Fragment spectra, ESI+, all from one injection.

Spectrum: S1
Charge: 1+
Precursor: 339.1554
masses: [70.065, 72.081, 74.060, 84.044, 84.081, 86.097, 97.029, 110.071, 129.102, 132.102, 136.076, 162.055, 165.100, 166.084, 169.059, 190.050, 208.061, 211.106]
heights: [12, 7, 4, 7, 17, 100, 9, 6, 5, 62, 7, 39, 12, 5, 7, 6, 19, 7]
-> Formula candidates: C16H23N2O6+ (score 0.71, explains 94%). Top candidate: [M+H]+ of C16H22N2O6. Assuming C16H23N2O6+: fragment formulas: 208.061 C10H10NO4+, 190.050 C10H8NO3+, 162.055 C9H8NO2+, 136.076 C8H10NO+, 132.102 C6H14NO2+, 129.102 C6H13N2O+, 97.029 C5H5O2+, 86.097 C5H12N+, 84.081 C5H10N+, 84.044 C4H6NO+, 74.060 C3H8NO+, 72.081 C4H10N+, 70.065 C4H8N+. Elutes at 0.5 min.

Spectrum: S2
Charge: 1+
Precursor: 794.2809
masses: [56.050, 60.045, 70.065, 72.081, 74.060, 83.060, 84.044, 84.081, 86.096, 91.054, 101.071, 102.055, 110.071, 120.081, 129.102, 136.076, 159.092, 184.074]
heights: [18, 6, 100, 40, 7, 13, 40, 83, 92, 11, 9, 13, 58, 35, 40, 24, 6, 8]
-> By mass alone: 159.092 C10H11N2+, 136.076 C8H10NO+, 129.102 C6H13N2O+, 120.081 C8H10N+, 110.071 C5H8N3+, 102.055 C4H8NO2+, 101.071 C4H9N2O+, 91.054 C7H7+, 86.096 C5H12N+, 84.081 C5H10N+, 84.044 C4H6NO+, 83.060 C4H7N2+, 74.060 C3H8NO+, 72.081 C4H10N+, 70.065 C4H8N+, 60.045 C2H6NO+, 56.050 C3H6N+. Possible markers: 136.076 (tyrosine immonium), 120.081 (phenylalanine immonium), 110.071 (histidine immonium). Elutes at 5.9 min.

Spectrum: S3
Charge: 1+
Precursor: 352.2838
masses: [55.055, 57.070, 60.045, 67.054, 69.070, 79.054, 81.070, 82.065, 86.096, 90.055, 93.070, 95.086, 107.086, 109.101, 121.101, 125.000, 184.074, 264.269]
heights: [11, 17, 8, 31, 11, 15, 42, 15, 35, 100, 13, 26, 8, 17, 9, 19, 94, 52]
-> By mass alone: 121.101 C9H13+, 109.101 C8H13+, 107.086 C8H11+, 95.086 C7H11+, 93.070 C7H9+, 90.055 C3H8NO2+, 86.096 C5H12N+, 82.065 C5H8N+, 81.070 C6H9+, 79.054 C6H7+, 69.070 C5H9+, 67.054 C5H7+, 60.045 C2H6NO+, 57.070 C4H9+, 55.055 C4H7+. Elutes at 3.1 min.

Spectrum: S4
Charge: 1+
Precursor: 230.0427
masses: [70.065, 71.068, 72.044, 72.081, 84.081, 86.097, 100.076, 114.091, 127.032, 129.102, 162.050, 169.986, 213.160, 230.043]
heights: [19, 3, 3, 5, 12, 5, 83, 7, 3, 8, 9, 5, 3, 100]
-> Best ion formula, uncertain: C10H9NNaO4+. This ion alone may not settle the call. Elutes at 0.3 min.

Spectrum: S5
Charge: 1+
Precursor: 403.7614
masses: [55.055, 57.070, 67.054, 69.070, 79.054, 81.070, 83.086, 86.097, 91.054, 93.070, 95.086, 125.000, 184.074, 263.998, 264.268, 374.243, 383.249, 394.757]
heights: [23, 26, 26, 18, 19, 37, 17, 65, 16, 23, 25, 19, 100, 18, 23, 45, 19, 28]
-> By mass alone: 95.086 C7H11+, 93.070 C7H9+, 91.054 C7H7+, 86.097 C5H12N+, 83.086 C6H11+, 81.070 C6H9+, 79.054 C6H7+, 69.070 C5H9+, 67.054 C5H7+, 57.070 C4H9+, 55.055 C4H7+. Possible markers: 91.054 (benzyl or tropylium). Elutes at 5.8 min.

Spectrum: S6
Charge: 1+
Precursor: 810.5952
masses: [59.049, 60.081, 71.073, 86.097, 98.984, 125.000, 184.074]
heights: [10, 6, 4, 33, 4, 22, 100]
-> By mass alone: 86.097 C5H12N+, 60.081 C3H10N+, 59.049 C3H7O+. Elutes at 4.4 min.

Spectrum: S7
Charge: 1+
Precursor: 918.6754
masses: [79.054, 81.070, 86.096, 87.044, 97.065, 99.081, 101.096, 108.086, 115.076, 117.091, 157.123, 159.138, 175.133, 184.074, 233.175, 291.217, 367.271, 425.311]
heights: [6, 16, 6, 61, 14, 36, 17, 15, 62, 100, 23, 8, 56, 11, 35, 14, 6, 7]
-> By mass alone: 157.123 C9H17O2+, 117.091 C6H13O2+, 115.076 C6H11O2+, 101.096 C6H13O+, 99.081 C6H11O+, 97.065 C6H9O+, 87.044 C4H7O2+, 86.096 C5H12N+, 81.070 C6H9+, 79.054 C6H7+. Elutes at 3.9 min.

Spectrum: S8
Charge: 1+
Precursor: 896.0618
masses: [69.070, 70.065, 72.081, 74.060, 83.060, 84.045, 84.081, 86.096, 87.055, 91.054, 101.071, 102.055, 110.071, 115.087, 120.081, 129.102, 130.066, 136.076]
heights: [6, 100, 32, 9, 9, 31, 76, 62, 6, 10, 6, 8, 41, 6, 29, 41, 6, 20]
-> By mass alone: 136.076 C8H10NO+, 130.066 C9H8N+, 129.102 C6H13N2O+, 120.081 C8H10N+, 115.087 C5H11N2O+, 110.071 C5H8N3+, 102.055 C4H8NO2+, 101.071 C4H9N2O+, 91.054 C7H7+, 87.055 C3H7N2O+, 86.096 C5H12N+, 84.081 C5H10N+, 84.045 C4H6NO+, 83.060 C4H7N2+, 74.060 C3H8NO+, 72.081 C4H10N+, 70.065 C4H8N+, 69.070 C5H9+. Possible markers: 136.076 (tyrosine immonium), 120.081 (phenylalanine immonium), 110.071 (histidine immonium). Elutes at 6.0 min.

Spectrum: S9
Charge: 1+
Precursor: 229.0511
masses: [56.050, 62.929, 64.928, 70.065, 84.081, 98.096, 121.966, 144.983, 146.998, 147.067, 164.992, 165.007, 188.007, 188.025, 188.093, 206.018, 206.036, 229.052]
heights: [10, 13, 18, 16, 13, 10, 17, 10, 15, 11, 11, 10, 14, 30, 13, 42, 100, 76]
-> By mass alone: 56.050 C3H6N+. Elutes at 5.3 min.

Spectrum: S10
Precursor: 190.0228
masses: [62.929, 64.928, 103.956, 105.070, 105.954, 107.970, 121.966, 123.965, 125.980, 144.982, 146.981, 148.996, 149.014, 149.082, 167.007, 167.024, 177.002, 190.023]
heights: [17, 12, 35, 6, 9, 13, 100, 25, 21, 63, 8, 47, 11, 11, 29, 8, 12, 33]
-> Unknown. Elutes at 5.4 min.

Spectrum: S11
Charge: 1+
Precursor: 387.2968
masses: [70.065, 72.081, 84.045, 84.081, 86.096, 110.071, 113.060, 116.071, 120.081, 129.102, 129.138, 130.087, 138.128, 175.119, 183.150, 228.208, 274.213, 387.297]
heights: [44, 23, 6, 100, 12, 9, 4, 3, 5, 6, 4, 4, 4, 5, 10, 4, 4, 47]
ann: ["C4H8N+", "C4H10N+", "C4H6NO+", "C5H10N+", "C5H12N+", "C5H8N3+", null, null, "C8H10N+", "C6H13N2O+", "C7H17N2+", null, "C9H16N+", "C6H15N4O2+", "C10H19N2O+", null, null, "precursor"]
-> Likely formula C19H38N4O4 ([M+H]+, ion C19H39N4O4+). Class: Carboxylic acids and derivatives. Confidence 0.85. Elutes at 1.5 min.
Structure candidates for C19H38N4O4 [M+H]+, most likely first: CCC(C)C(NC(=O)C(NC(=O)C(N)CCCCN(C)C)C(C)C)C(=O)O (in silico) (0.05); CC(C)CC(NC(=O)C(NC(=O)C(N)CCCCN(C)C)C(C)C)C(=O)O (in silico) (0.05); none of these (0.90)

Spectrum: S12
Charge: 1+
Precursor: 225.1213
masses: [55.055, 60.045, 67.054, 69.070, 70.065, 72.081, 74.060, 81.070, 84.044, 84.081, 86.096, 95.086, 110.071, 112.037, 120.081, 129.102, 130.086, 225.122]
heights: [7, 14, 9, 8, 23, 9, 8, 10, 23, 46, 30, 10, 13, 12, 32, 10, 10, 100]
ann: ["C4H7+", "C2H6NO+", "C5H7+", "C5H9+", "C4H8N+", "C4H10N+", "C3H8NO+", "C6H9+", "C4H6NO+", "C5H10N+", "C5H12N+", "C7H11+", null, "C3H7NNaO2+", "C8H10N+", "C6H13N2O+ (C3H5NaO2 lost)", "C6H12NO2+ (C3H6NNaO lost)", "precursor"]
-> Likely formula C9H18N2O3 ([M+Na]+, ion C9H18N2NaO3+). Confidence 0.90. Elutes at 0.5 min.

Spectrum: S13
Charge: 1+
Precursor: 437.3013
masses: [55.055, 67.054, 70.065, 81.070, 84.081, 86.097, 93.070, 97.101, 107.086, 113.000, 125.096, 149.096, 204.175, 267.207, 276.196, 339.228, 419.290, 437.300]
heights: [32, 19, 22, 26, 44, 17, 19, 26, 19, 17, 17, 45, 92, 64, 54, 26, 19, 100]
ann: ["C4H7+", "C5H7+", "C4H8N+", "C6H9+", "C5H10N+", "C5H12N+", "C7H9+", "C7H13+", "C8H11+", null, "C8H13O+", "C10H13O+", "C14H22N+", "C15H27N2O2+", "C17H26NO2+", "C18H31N2O4+ (C6H10O lost)", "C24H39N2O4+ (H2O lost)", "precursor"]
-> Likely formula C24H40N2O5 ([M+H]+, ion C24H41N2O5+). A better scan would help confirm this. Confidence 0.82. Elutes at 2.7 min.

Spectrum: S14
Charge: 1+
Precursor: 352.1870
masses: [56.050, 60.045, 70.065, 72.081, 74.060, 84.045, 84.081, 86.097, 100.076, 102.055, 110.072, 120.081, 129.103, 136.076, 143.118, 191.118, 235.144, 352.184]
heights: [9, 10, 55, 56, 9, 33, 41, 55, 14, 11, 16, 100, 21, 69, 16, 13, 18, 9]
ann: ["C3H6N+", "C2H6NO+", "C4H8N+", "C4H10N+", "C3H8NO+", "C4H6NO+", "C5H10N+", "C5H12N+", "C5H10NO+", "C4H8NO2+", "C5H8N3+", "C8H10N+", "C6H13N2O+", "C8H10NO+", "C7H15N2O+", "C11H15N2O+", "C13H19N2O2+", "precursor"]
-> [M+H]+ of C17H25N3O5; a weak lead is Val-Ala-Tyr, CC(NC(=O)C(N)C(C)C)C(=O)NC(Cc1ccc(O)cc1)C(=O)O or something close to it. Confidence 0.52. Elutes at 1.6 min.
Structure candidates for C17H25N3O5 [M+H]+, most likely first: Val-Ala-Tyr, CC(NC(=O)C(N)C(C)C)C(=O)NC(Cc1ccc(O)cc1)C(=O)O (0.36); Ala-Val-Tyr, CC(N)C(=O)NC(C(=O)NC(Cc1ccc(O)cc1)C(=O)O)C(C)C (0.03); none of these (0.61)

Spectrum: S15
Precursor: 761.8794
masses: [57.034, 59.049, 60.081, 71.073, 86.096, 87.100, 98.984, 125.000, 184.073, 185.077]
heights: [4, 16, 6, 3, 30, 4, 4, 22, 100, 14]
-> By mass alone: 86.096 C5H12N+, 60.081 C3H10N+, 59.049 C3H7O+. Elutes at 4.2 min.

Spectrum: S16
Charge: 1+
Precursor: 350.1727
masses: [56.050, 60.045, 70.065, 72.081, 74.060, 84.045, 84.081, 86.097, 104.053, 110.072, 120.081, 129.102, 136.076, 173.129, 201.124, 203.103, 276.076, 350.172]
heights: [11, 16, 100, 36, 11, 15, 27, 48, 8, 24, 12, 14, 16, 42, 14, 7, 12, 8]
ann: ["C3H6N+", "C2H6NO+", "C4H8N+", "C4H10N+", "C3H8NO+", "C4H6NO+", "C5H10N+", "C5H12N+", "C4H10NS+", "C5H8N3+", "C8H10N+", "C6H13N2O+", "C8H10NO+", "C8H17N2O2+", "C9H17N2O3+", "C8H15N2O4+", null, "precursor"]
-> Likely formula C14H27N3O5S ([M+H]+, ion C14H28N3O5S+). Class: Carboxylic acids and derivatives. Confidence 0.95. Elutes at 1.4 min.
Structure candidates for C14H27N3O5S [M+H]+, most likely first: Ser-Ile-Met, CCC(C)C(NC(=O)C(N)CO)C(=O)NC(CCSC)C(=O)O (0.30); Ser-Leu-Met, CSCCC(NC(=O)C(CC(C)C)NC(=O)C(N)CO)C(=O)O (0.16); none of these (0.54)

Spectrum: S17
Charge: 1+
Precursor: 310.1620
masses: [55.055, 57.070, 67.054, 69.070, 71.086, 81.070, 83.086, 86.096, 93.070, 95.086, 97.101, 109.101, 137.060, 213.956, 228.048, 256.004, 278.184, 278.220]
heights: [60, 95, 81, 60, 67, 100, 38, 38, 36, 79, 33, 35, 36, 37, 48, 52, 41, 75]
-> Formula candidates: C20H24NS+ (score 0.10, explains 67%). By mass alone: 109.101 C8H13+, 97.101 C7H13+, 95.086 C7H11+, 93.070 C7H9+, 86.096 C5H12N+, 83.086 C6H11+, 81.070 C6H9+, 71.086 C5H11+, 69.070 C5H9+, 67.054 C5H7+, 57.070 C4H9+, 55.055 C4H7+. Possible markers: 86.096 (leucine or isoleucine immonium). Elutes at 3.1 min.

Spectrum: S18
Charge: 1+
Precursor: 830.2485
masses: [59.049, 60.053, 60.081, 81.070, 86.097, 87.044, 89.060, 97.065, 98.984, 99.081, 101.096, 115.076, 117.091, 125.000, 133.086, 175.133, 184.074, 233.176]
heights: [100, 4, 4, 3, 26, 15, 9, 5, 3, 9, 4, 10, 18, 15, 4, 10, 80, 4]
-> By mass alone: 117.091 C6H13O2+, 115.076 C6H11O2+, 99.081 C6H11O+, 89.060 C4H9O2+, 87.044 C4H7O2+, 86.097 C5H12N+, 59.049 C3H7O+. Elutes at 3.9 min.

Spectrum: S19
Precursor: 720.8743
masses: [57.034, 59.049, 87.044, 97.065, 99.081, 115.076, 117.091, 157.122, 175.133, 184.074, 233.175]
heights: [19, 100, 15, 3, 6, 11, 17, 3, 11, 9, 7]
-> By mass alone: 117.091 C6H13O2+, 115.076 C6H11O2+, 99.081 C6H11O+, 87.044 C4H7O2+, 59.049 C3H7O+, 57.034 C3H5O+. Elutes at 4.5 min.

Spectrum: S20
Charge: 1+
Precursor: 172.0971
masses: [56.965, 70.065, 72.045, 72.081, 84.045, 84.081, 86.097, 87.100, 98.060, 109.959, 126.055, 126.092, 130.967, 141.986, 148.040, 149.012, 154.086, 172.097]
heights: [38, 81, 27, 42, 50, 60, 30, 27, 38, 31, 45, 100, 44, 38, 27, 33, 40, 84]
ann: [null, "C4H8N+", "C3H6NO+", "C4H10N+", "C4H6NO+ (C4H8O2 lost)", "C5H10N+ (C3H4O3 lost)", "C5H12N+ (C3H2O3 lost)", null, "C5H8NO+ (C3H6O2 lost)", null, "C6H8NO2+ (C2H6O lost)", "C7H12NO+ (CH2O2 lost)", null, null, null, null, "C8H12NO2+ (H2O lost)", "precursor"]
-> Likely formula C8H13NO3 ([M+H]+, ion C8H14NO3+). Confidence 0.78. Elutes at 0.9 min.

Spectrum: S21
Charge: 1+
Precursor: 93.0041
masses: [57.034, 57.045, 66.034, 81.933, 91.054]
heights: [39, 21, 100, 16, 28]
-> Unassigned. Elutes at 3.8 min.

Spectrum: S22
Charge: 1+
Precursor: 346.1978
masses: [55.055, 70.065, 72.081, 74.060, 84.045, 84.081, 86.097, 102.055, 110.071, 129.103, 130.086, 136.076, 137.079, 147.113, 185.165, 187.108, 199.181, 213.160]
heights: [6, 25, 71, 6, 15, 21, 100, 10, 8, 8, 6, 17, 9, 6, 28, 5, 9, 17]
ann: ["C4H7+", "C4H8N+", "C4H10N+", "C3H8NO+", "C4H6NO+", "C5H10N+", "C5H12N+", "C4H8NO2+", "C5H8N3+", "C6H13N2O+", "C6H12NO2+", "C8H10NO+", null, "C6H15N2O2+", "C10H21N2O+", "C8H15N2O3+", "C11H23N2O+", "C11H21N2O2+"]
-> Best ion formula, uncertain: C15H28N3O6+. This ion alone may not settle the call. Confidence 0.89. Elutes at 2.0 min.

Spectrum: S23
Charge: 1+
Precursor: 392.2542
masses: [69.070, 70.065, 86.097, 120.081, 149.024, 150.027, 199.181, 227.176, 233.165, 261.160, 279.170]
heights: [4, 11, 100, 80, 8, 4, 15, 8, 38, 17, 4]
ann: ["C5H9+", "C4H8N+", "C5H12N+", "C8H10N+", "C8H5O3+", null, "C11H23N2O+", "C12H23N2O2+", "C14H21N2O+", "C15H21N2O2+", "C15H23N2O3+"]
-> [M+H]+ of C21H33N3O4; a weak lead is Leu-Phe-Ile, CCC(C)C(NC(=O)C(Cc1ccccc1)NC(=O)C(N)CC(C)C)C(=O)O or something close to it. Class: Polypeptides. Confidence 0.53. Elutes at 2.4 min.
Structure candidates for C21H33N3O4 [M+H]+, most likely first: Ile-Phe-Ile, CCC(C)C(N)C(=O)NC(Cc1ccccc1)C(=O)NC(C(=O)O)C(C)CC (0.09); Leu-Phe-Ile, CCC(C)C(NC(=O)C(Cc1ccccc1)NC(=O)C(N)CC(C)C)C(=O)O (0.07); Leu-Phe-Leu, CC(C)CC(N)C(=O)NC(Cc1ccccc1)C(=O)NC(CC(C)C)C(=O)O (0.05); Ile-Phe-Leu, CCC(C)C(N)C(=O)NC(Cc1ccccc1)C(=O)NC(CC(C)C)C(=O)O (0.03); none of these (0.76)

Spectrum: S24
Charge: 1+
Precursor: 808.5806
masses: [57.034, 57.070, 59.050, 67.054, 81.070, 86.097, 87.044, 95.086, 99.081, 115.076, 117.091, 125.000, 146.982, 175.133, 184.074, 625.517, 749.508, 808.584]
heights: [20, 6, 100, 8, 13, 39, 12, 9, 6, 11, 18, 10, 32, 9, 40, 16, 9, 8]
ann: ["C3H5O+", "C4H9+", "C3H7O+", "C5H7+", "C6H9+", "C5H12N+", "C4H7O2+", "C7H11+", "C6H11O+", "C6H11O2+", "C6H13O2+", null, "C2H5NaO4P+", "C9H19O3+", null, null, "C41H75NaO8P+ (C3H9N lost)", "precursor"]
-> Tentatively the lipid PC 36:2 (C44H84NO8P, [M+Na]+). This ion alone may not settle the call. Confidence 0.56. Elutes at 4.3 min.

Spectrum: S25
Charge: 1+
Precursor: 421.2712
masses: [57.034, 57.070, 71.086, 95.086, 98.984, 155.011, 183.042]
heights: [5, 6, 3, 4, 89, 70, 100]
ann: ["C3H5O+", "C4H9+", null, null, "H4O4P+", "C3H8O5P+", "C5H12O5P+"]
-> Best ion formula, uncertain: C21H42O6P+. Confidence 0.58. Elutes at 3.8 min.

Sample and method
Organism or sample type: Mus musculus
Instrument: Q Exactive
Time: 12 days post infection
Treatment: uninfected control
Material: cecum tissue
Method: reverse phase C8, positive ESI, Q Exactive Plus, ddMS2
Health: healthy
Dataset: Mice GIMap Large-Intestine Positive
Repository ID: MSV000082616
